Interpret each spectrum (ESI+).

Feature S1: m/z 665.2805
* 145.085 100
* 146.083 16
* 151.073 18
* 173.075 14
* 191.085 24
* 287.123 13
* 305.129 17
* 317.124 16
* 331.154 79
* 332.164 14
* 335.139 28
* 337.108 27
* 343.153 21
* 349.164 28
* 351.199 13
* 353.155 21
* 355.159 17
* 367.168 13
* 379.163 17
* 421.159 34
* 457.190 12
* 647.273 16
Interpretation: Ranked ion formulas (unconfirmed): C34H41N4O10+, score 0.13. Retention 3.1 min.

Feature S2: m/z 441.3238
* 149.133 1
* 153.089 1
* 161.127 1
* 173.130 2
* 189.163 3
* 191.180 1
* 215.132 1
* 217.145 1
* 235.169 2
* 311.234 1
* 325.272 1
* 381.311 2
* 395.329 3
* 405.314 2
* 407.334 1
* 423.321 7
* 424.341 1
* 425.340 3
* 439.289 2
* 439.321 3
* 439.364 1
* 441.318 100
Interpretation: Mass differences fit H2S to 407.334. Fragments with one fitting formula: 149.133 C11H17+. Retention 5.4 min.

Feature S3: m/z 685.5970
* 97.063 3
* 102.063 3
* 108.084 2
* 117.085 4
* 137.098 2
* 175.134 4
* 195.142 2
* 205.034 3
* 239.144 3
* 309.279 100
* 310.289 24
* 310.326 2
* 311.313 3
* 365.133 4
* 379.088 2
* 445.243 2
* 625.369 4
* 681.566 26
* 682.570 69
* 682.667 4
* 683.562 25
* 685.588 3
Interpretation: Ranked ion formulas (unconfirmed): C41H81O7+, score 0.34. Retention 7.0 min.

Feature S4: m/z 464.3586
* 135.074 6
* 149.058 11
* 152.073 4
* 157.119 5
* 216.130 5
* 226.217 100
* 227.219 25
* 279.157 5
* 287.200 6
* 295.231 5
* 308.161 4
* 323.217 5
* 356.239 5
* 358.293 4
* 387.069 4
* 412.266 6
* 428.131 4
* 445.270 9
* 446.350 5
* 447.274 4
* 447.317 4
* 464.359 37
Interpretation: Tentative composition C24H50NO7+. (p = 0.70). Retention 4.1 min.
Peaks: 149.058 C9H9O2+ | 226.217 C14H28NO+ | 446.350 C24H48NO6+ (H2O lost) | 464.359 precursor

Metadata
Organism: Homo sapiens
Instrument: maXis
Clinical group: healthy
Material: skin
Project: DrugMetabolism
